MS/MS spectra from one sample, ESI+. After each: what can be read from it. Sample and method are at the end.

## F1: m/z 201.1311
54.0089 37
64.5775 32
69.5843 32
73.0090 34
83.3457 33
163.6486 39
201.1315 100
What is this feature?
Ion formula probably C10H18NO3+. What was isolated is the M+1 isotope of that ion. RT = 327 s CE 50.

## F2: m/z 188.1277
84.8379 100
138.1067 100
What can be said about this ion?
Ion formula probably C9H18NO3+. A better scan would help confirm this. Some main peaks are unassigned, so the spectrum may be mixed. The spectrum may be mixed. RT = 327 s CE 50.

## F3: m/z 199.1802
68.7940 18
74.0963 100 C4H12N+
92.8165 18
107.9385 17
111.2923 19
What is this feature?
Likely formula C11H22N2O ([M+H]+, ion C11H23N2O+). A better scan would help confirm this. Estimated probability 0.87. RT = 328 s CE 50.
Chance of each structure for C11H22N2O [M+H]+: 3-cyclohexyl-1,1-diethylurea, CCN(CC)C(=O)NC1CCCCC1 0.35; something else 0.65

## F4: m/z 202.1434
54.9884 7
58.0650 9 C3H8N+
144.1018 100 C7H14NO2+
202.1436 20 precursor
What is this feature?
Likely formula C10H19NO3 ([M+H]+, ion C10H20NO3+). Estimated probability 0.79. The spectrum may be mixed. RT = 328 s CE 50.

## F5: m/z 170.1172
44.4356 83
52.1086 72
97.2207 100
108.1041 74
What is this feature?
The ion is C9H16NO2+. A better scan would help confirm this. Some main peaks are unassigned, so the spectrum may be mixed. RT = 328 s CE 50.

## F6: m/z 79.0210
61.0107 15 C2H5S+
63.9976 23
75.9024 4
79.0211 100 precursor
Identity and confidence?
[M+H]+ of C2H6OS; a weak lead is Dimethyl sulfoxide, C[S+](C)[O-] or something close to it. Estimated probability 0.53. RT = 329 s CE 50.
Chance of each structure for C2H6OS [M+H]+: Dimethyl sulfoxide, C[S+](C)[O-] 0.43; 2-Mercaptoethanol, OCCS 0.08; 1-sulfanylethanol, CC(O)S 0.08; something else 0.41

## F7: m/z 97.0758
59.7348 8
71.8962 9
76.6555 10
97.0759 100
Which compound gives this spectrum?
The ion is C5H9N2+. A better scan would help confirm this. RT = 329 s CE 50.

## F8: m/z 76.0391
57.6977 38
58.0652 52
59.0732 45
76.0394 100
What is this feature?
The ion is C2H6NO2+. RT = 329 s CE 50.

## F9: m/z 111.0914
44.6436 2
70.0650 16 C4H8N+
111.0915 100 precursor
Identity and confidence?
The ion is C6H11N2+. A better scan would help confirm this. Estimated probability 0.97. RT = 329 s CE 50.

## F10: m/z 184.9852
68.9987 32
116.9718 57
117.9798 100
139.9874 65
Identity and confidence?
Reads as inorganic or metal-containing ion. Estimated probability 0.65. RT = 330 s CE 50.

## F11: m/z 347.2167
56.0303 30
85.0284 100 C4H5O2+
141.8138 27
168.8454 32
204.1229 65 C9H18NO4+
221.8602 28
297.0908 33
Best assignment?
The ion is C16H31N2O6+. A better scan would help confirm this. Estimated probability 0.95. RT = 330 s CE 50.

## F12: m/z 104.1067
44.3338 8
58.0650 13 C3H8N+ dimethyliminium
60.0808 19 C3H10N+ protonated trimethylamine
68.5442 7
87.2958 7
104.1068 100 precursor
What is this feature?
[M]+ of C5H14NO: Choline, C[N+](C)(C)CCO. Likely class: Organonitrogen compounds. Estimated probability 0.93. RT = 330 s CE 50.
Chance of each structure for C5H14NO [M]+: Choline, C[N+](C)(C)CCO 0.93; something else 0.07

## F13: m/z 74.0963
41.4419 2
46.0650 14 C2H8N+
49.3414 2
57.0697 4 C4H9+
74.0964 100 precursor
Annotation?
The ion is C4H12N+. Likely class: Organonitrogen compounds. Estimated probability 1.00. RT = 330 s CE 50.

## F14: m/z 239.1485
52.1911 14
89.0596 100 C4H9O2+
94.7108 19
103.1086 16
107.2788 17
133.0864 27 C6H13O3+
200.6192 15
Identity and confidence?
Likely formula C10H22O6 ([M+H]+, ion C10H23O6+). Estimated probability 0.70. RT = 330 s CE 50.
Chance of each structure for C10H22O6 [M+H]+: pentaethylene glycol, OCCOCCOCCOCCOCCO 0.42; something else 0.58

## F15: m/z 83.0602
42.0337 100 C2H4N+
50.0749 3
83.0602 16 precursor
Annotation?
The ion is C4H7N2+. A better scan would help confirm this. Estimated probability 0.98. RT = 330 s CE 50.

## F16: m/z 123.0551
71.9769 3
76.0943 6
80.0493 21 C5H6N+
107.9170 3
113.8842 3
123.0551 100 precursor
Best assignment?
Likely formula C6H6N2O ([M+H]+, ion C6H7N2O+). Estimated probability 0.84. RT = 331 s CE 50.
Chance of each structure for C6H6N2O [M+H]+: Nicotinamide, NC(=O)c1cccnc1 0.48; Isonicotinamide, NC(=O)c1ccncc1 0.13; 4H-pyrrolo[1,2-e][1,2,5]oxadiazine, C1=NOc2cccn2C1 0.08; something else 0.31

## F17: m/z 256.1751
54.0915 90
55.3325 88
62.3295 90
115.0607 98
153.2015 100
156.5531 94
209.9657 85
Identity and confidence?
The ion is C10H26NO6+. This ion alone may not settle the call. Some main peaks are unassigned, so the spectrum may be mixed. RT = 331 s CE 50.

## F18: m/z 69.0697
41.0386 100 C3H5+
44.3144 29
57.5400 31
69.0700 36 precursor
Best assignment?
The ion is C5H9+. A better scan would help confirm this. Estimated probability 0.93. RT = 331 s CE 50.

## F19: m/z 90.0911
44.0494 100 C2H6N+
56.8394 10
61.6271 10
72.0809 27 C4H10N+
76.6460 8
90.0914 34 precursor
Best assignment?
Likely formula C4H11NO ([M+H]+, ion C4H12NO+). Likely class: Organonitrogen compounds. Estimated probability 0.99. The spectrum may be mixed. RT = 331 s CE 50.
Chance of each structure for C4H11NO [M+H]+: Dimethylethanolamine, CN(C)CCO 0.38; 2-(ethylamino)ethanol, CCNCCO 0.12; 3-(methylamino)propan-1-ol, CNCCCO 0.04; something else 0.46

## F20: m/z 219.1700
55.1842 36
144.1018 100 C7H14NO2+
150.7701 38
Annotation?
Likely formula C10H22N2O3 ([M+H]+, ion C10H23N2O3+). A better scan would help confirm this. Estimated probability 0.78. RT = 331 s CE 50.

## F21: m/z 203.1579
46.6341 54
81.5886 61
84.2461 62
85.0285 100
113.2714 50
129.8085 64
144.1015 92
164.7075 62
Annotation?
The ion is C9H20N3O2+. What was isolated is the M+1 isotope of that ion. RT = 331 s CE 50.

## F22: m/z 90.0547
44.0494 100 C2H6N+
47.6401 10
55.3967 11
59.1942 14
72.0806 34
78.6671 12
Best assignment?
Tentatively Alanine, CC(N)C(=O)O (C3H7NO2, [M+H]+). Likely class: Carboxylic acids and derivatives. Estimated probability 0.51. RT = 331 s CE 50.
Chance of each structure for C3H7NO2 [M+H]+: Alanine, CC(N)C(=O)O 0.51; Sarcosine, CNCC(=O)O 0.13; something else 0.36

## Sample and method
Organism: Homo sapiens (uninfected)
Acquired on: Thermo Orbitrap Exploris 240
Time: 8 h
Health: uninfected
Dose: 41 µM
Material: red blood cells
This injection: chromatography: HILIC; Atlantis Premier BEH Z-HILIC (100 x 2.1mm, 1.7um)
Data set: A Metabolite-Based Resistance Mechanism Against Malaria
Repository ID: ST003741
